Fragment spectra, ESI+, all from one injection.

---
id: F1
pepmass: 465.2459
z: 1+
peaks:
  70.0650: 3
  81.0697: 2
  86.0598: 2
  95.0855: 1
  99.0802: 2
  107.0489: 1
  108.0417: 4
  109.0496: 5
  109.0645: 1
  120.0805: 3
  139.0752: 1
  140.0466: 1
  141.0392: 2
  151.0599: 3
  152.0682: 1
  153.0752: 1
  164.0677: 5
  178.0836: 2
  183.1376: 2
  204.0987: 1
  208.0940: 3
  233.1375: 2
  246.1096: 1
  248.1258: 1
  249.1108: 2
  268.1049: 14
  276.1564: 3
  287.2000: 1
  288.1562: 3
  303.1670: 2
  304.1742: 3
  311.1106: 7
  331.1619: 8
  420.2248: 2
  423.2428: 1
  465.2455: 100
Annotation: Tentative composition C24H34N4NaO4+. Retention time: 308 s.
Fragment ions: 70.0650 = C4H8N+; 81.0697 = C6H9+; 86.0598 = C4H8NO+; 95.0855 = C7H11+; 99.0802 = C6H11O+; 107.0489 = C7H7O+; 108.0417 = C4H7NNaO+; 109.0496 = C3H9O4+; 109.0645 = C7H9O+; 120.0805 = C8H10N+; 139.0752 = C8H11O2+; 140.0466 = C8H7NNa+; 152.0682 = C6H11NNaO2+; 164.0677 = C7H11NNaO2+; 178.0836 = C8H13NNaO2+; 183.1376 = C11H19O2+; 204.0987 = C10H15NNaO2+; 208.0940 = C9H15NNaO3+; 233.1375 = C10H18N4NaO+; 246.1096 = C12H17NNaO3+; 248.1258 = C12H19NNaO3+; 268.1049 = C13H15N3NaO2+; 276.1564 = C14H23NNaO3+; 287.2000 = C19H27O2+; 288.1562 = C15H23NNaO3+; 303.1670 = C15H24N2NaO3+; 304.1742 = C15H25N2NaO3+•; 311.1106 = C14H16N4NaO3+; 331.1619 = C16H24N2NaO4+; 420.2248 = C23H31N3NaO3+; 465.2455 = C24H34N4NaO4+ (precursor)

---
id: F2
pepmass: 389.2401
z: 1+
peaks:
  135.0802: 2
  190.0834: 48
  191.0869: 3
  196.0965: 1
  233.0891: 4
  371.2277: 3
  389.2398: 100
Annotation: Ion C20H34N2NaO4+, likely [M+Na]+ of C20H34N2O4; structure open. Retention time: 309 s.
Fragment ions: 135.0802 = C9H11O+; 190.0834 = C9H13NNaO2+; 233.0891 = C10H14N2NaO3+; 389.2398 = C20H34N2NaO4+ (precursor)

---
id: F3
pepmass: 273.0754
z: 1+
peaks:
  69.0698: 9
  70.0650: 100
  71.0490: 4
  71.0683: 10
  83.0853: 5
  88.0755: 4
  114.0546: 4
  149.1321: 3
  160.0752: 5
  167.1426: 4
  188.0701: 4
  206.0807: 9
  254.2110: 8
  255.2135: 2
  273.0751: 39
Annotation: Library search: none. No confident formula. By mass alone: 70.0650 C4H8N+, 69.0698 C5H9+. Possible markers: 70.0650 (proline immonium). Retention time: 310 s.

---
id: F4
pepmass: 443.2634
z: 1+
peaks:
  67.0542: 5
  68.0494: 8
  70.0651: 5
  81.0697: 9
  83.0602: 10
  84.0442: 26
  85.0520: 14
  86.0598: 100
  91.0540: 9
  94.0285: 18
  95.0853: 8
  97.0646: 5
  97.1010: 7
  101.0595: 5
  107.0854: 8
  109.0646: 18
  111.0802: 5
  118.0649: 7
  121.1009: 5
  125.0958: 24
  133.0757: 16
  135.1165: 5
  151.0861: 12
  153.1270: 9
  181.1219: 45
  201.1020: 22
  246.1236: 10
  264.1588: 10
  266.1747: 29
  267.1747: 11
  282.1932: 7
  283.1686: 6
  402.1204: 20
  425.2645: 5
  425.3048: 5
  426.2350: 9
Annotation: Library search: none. Ranked ion formulas (unconfirmed): C24H35N4O4+ (87% of fragment height). By mass alone: 153.1270 C10H17O+, 151.0861 C8H11N2O+, 135.1165 C10H15+, 133.0757 C8H9N2+, 125.0958 C8H13O+, 121.1009 C9H13+, 118.0649 C8H8N+, 111.0802 C7H11O+, 109.0646 C7H9O+, 107.0854 C8H11+, 101.0595 C5H9O2+, 97.1010 C7H13+, 97.0646 C6H9O+, 95.0853 C7H11+, 94.0285 C5H4NO+, 91.0540 C7H7+, 86.0598 C4H8NO+, 84.0442 C4H6NO+, 83.0602 C4H7N2+, 81.0697 C6H9+, 70.0651 C4H8N+, 68.0494 C4H6N+. Possible markers: 84.0442 (glutamate or glutamine fragment). Retention time: 310 s.

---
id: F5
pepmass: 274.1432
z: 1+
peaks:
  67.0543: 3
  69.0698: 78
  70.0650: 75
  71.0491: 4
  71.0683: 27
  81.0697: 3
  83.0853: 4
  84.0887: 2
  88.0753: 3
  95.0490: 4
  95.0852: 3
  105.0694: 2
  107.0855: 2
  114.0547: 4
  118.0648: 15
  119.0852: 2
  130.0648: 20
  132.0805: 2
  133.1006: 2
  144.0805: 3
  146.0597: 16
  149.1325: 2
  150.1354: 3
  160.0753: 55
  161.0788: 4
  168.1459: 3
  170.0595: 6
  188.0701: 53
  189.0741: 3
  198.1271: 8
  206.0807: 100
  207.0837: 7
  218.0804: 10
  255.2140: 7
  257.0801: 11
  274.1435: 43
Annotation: Tentative composition C16H20NO3+. This scan alone may not settle the call. Retention time: 311 s.
Fragment ions: 69.0698 = C5H9+; 70.0650 = C4H8N+; 71.0491 = C4H7O+; 118.0648 = C8H8N+; 130.0648 = C9H8N+; 146.0597 = C9H8NO+; 160.0753 = C10H10NO+; 170.0595 = C11H8NO+; 188.0701 = C11H10NO2+; 198.1271 = C14H16N+; 206.0807 = C11H12NO3+; 218.0804 = C12H12NO3+; 274.1435 = C16H20NO3+ (precursor)

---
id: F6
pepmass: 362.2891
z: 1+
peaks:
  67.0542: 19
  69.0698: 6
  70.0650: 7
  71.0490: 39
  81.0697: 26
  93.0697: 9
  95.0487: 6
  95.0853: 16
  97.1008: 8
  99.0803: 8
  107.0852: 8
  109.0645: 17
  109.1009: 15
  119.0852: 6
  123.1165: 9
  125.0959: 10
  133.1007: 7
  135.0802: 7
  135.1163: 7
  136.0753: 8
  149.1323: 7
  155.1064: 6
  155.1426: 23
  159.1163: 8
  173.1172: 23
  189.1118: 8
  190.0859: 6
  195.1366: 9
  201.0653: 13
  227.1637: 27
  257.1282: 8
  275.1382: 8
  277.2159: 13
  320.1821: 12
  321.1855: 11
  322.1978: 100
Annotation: Ion C19H40NO5+, likely [M+NH4]+ of C19H36O5; structure open. Retention time: 312 s.
Fragment ions: 67.0542 = C5H7+; 69.0698 = C5H9+; 71.0490 = C4H7O+; 81.0697 = C6H9+; 93.0697 = C7H9+; 95.0487 = C6H7O+; 95.0853 = C7H11+; 97.1008 = C7H13+; 99.0803 = C6H11O+; 107.0852 = C8H11+; 109.0645 = C7H9O+; 109.1009 = C8H13+; 119.0852 = C9H11+; 123.1165 = C9H15+; 125.0959 = C8H13O+; 133.1007 = C10H13+; 135.0802 = C9H11O+; 135.1163 = C10H15+; 149.1323 = C11H17+; 155.1064 = C9H15O2+; 155.1426 = C10H19O+; 159.1163 = C12H15+; 173.1172 = C9H17O3+; 189.1118 = C9H17O4+; 195.1366 = C12H19O2+; 277.2159 = C18H29O2+

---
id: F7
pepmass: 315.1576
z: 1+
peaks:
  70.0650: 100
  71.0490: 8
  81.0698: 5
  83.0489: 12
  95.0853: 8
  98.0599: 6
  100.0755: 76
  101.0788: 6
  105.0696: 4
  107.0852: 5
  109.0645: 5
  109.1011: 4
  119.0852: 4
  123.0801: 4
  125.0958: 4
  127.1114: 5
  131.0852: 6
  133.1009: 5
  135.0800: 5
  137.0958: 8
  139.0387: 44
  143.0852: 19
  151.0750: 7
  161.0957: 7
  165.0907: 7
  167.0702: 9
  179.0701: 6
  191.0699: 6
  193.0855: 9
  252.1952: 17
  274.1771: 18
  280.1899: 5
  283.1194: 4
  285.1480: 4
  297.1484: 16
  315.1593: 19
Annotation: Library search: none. No confident formula. Precursor loses H2O to 297.1484. By mass alone: 167.0702 C9H11O3+, 165.0907 C10H13O2+, 151.0750 C9H11O2+, 143.0852 C11H11+, 139.0387 C7H7O3+, 137.0958 C9H13O+, 131.0852 C10H11+, 109.0645 C7H9O+, 107.0852 C8H11+, 100.0755 C5H10NO+, 98.0599 C5H8NO+, 95.0853 C7H11+, 83.0489 C5H7O+, 81.0698 C6H9+, 71.0490 C4H7O+, 70.0650 C4H8N+. Possible markers: 70.0650 (proline immonium). Retention time: 315 s.

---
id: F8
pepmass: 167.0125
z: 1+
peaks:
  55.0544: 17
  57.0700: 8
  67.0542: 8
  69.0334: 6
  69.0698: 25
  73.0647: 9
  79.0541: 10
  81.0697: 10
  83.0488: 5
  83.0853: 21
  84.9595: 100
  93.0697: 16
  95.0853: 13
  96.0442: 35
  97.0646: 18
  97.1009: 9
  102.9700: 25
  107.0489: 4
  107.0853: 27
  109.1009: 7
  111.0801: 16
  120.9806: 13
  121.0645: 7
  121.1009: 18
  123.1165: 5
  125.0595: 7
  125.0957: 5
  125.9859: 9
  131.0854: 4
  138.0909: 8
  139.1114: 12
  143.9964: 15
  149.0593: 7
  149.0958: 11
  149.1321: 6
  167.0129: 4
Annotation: Likely inorganic or metal-containing ion. This scan alone may not settle the call. Retention time: 315 s.

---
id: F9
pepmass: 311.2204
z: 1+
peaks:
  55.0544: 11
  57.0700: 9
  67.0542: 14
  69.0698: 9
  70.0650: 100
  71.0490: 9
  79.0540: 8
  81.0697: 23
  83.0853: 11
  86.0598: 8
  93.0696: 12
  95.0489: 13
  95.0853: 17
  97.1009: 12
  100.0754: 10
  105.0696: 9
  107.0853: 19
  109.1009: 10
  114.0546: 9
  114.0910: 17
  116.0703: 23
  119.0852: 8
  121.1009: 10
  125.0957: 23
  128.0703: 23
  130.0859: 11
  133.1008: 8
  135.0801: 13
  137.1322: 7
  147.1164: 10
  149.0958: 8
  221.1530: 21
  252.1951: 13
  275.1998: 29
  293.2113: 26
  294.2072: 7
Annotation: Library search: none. No confident formula. Precursor loses 2 H2O to 275.1998. By mass alone: 149.0958 C10H13O+, 147.1164 C11H15+, 137.1322 C10H17+, 135.0801 C9H11O+, 133.1008 C10H13+, 125.0957 C8H13O+, 121.1009 C9H13+, 119.0852 C9H11+, 109.1009 C8H13+, 107.0853 C8H11+, 105.0696 C8H9+, 100.0754 C5H10NO+, 97.1009 C7H13+, 95.0853 C7H11+, 95.0489 C6H7O+, 93.0696 C7H9+, 86.0598 C4H8NO+, 83.0853 C6H11+, 81.0697 C6H9+, 79.0540 C6H7+, 71.0490 C4H7O+, 70.0650 C4H8N+, 69.0698 C5H9+, 67.0542 C5H7+, 57.0700 C4H9+, 55.0544 C4H7+. Possible markers: 70.0650 (proline immonium). Retention time: 316 s.

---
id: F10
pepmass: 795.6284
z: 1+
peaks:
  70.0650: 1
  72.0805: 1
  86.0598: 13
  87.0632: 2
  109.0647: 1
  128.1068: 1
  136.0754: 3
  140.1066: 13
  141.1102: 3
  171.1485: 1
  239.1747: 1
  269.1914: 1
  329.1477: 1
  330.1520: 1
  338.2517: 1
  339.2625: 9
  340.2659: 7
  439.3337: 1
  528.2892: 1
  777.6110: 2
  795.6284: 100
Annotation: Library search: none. No confident formula. By mass alone: 140.1066 C8H14NO+, 136.0754 C8H10NO+, 109.0647 C7H9O+, 86.0598 C4H8NO+, 70.0650 C4H8N+. Possible markers: 136.0754 (tyrosine immonium). Retention time: 316 s.

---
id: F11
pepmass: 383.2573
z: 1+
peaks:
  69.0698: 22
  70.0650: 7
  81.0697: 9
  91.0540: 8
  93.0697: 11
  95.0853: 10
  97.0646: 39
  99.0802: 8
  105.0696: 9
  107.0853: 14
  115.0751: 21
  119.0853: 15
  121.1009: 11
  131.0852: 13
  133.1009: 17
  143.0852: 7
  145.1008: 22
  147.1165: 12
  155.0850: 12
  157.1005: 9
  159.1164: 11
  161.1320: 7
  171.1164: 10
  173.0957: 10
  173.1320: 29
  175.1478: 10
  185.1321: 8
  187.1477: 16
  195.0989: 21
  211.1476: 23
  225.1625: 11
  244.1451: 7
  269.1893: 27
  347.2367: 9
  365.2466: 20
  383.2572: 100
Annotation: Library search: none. No confident formula. Precursor loses H2O to 365.2466, 2 H2O to 347.2367. By mass alone: 173.1320 C13H17+, 171.1164 C13H15+, 161.1320 C12H17+, 159.1164 C12H15+, 157.1005 C12H13+, 155.0850 C12H11+, 147.1165 C11H15+, 145.1008 C11H13+, 143.0852 C11H11+, 133.1009 C10H13+, 131.0852 C10H11+, 121.1009 C9H13+, 119.0853 C9H11+, 115.0751 C6H11O2+, 107.0853 C8H11+, 105.0696 C8H9+, 99.0802 C6H11O+, 97.0646 C6H9O+, 95.0853 C7H11+, 93.0697 C7H9+, 91.0540 C7H7+, 81.0697 C6H9+, 70.0650 C4H8N+, 69.0698 C5H9+. Possible markers: 91.0540 (benzyl or tropylium), 70.0650 (proline immonium). Retention time: 317 s.

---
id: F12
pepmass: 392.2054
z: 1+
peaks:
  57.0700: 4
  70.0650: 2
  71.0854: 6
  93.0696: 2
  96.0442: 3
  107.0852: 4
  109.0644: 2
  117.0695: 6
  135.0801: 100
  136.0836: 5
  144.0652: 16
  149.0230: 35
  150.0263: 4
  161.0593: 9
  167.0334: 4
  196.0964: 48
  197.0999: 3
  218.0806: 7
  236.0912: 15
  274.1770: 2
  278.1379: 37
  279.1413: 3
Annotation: Tentative composition C21H30NO6+. Retention time: 317 s.
Fragment ions: 57.0700 = C4H9+; 71.0854 = C5H11+; 107.0852 = C8H11+; 117.0695 = C9H9+; 135.0801 = C9H11O+; 144.0652 = C6H10NO3+; 149.0230 = C8H5O3+; 161.0593 = C10H9O2+; 196.0964 = C10H14NO3+; 218.0806 = C12H12NO3+; 236.0912 = C12H14NO4+; 278.1379 = C15H20NO4+

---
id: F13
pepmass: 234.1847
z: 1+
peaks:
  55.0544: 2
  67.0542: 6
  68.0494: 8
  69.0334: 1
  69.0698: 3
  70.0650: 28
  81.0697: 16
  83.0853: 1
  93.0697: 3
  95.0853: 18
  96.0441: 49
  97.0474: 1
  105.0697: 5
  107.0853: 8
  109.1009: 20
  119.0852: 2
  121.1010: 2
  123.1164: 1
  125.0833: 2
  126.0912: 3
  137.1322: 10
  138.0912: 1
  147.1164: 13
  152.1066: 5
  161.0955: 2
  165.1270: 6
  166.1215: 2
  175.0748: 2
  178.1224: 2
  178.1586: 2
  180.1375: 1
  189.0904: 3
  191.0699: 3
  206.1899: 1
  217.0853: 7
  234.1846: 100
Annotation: Ion C15H24NO+, likely [M+H]+ of C15H23NO; structure open. Retention time: 317 s.
Fragment ions: 55.0544 = C4H7+; 67.0542 = C5H7+; 68.0494 = C4H6N+; 69.0698 = C5H9+; 70.0650 = C4H8N+; 81.0697 = C6H9+; 93.0697 = C7H9+; 95.0853 = C7H11+; 96.0441 = C5H6NO+; 105.0697 = C8H9+; 107.0853 = C8H11+; 109.1009 = C8H13+; 126.0912 = C7H12NO+; 137.1322 = C10H17+; 147.1164 = C11H15+; 152.1066 = C9H14NO+; 165.1270 = C11H17O+; 166.1215 = C10H16NO+; 234.1846 = C15H24NO+ (precursor)

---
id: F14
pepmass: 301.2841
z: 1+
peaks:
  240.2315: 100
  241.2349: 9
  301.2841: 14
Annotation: Likely lauramidopropyl dimethylamine oxide, CCCCCCCCCCCC(=O)NCCC[N+](C)(C)[O-] or a close isomer (C17H36N2O2, [M+H]+). Retention time: 318 s.
Fragment ions: 240.2315 = C15H30NO+; 301.2841 = C17H37N2O2+ (precursor)
Ranked candidates for C17H36N2O2 [M+H]+: lauramidopropyl dimethylamine oxide, CCCCCCCCCCCC(=O)NCCC[N+](C)(C)[O-] 0.76; other 0.24

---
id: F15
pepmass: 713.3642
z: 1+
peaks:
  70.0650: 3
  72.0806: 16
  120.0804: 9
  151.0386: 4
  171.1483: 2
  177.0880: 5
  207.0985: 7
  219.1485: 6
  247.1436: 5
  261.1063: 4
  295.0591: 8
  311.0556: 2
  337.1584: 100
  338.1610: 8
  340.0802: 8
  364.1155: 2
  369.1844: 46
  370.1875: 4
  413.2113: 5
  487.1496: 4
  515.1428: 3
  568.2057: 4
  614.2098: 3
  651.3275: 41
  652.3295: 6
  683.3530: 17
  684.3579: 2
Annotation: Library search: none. No confident formula. Precursor loses CH2O to 683.3530. By mass alone: 120.0804 C8H10N+, 72.0806 C4H10N+. Retention time: 319 s.

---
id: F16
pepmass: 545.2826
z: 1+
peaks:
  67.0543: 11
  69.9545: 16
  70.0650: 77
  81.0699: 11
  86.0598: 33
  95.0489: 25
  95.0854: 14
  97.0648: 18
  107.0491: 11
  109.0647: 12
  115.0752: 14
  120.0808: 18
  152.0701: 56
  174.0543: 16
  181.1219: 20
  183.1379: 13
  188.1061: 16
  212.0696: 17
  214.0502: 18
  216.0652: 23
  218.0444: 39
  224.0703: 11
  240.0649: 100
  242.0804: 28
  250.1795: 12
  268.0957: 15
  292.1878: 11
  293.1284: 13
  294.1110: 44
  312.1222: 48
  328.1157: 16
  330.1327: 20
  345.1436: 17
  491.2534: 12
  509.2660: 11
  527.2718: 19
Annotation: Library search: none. No confident formula. Precursor loses H2O to 527.2718. By mass alone: 152.0701 C8H10NO2+, 120.0808 C8H10N+, 115.0752 C6H11O2+, 109.0647 C7H9O+, 107.0491 C7H7O+, 97.0648 C6H9O+, 95.0854 C7H11+, 95.0489 C6H7O+, 86.0598 C4H8NO+, 81.0699 C6H9+, 70.0650 C4H8N+, 67.0543 C5H7+. Possible markers: 120.0808 (phenylalanine immonium), 70.0650 (proline immonium). Retention time: 320 s.

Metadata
Species named by the depositors: Alternaria
Instrument: Q Exactive
Sample: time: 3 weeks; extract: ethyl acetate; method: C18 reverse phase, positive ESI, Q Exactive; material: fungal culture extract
Study: Chemical and Genetic Fungal Diversity
Accession: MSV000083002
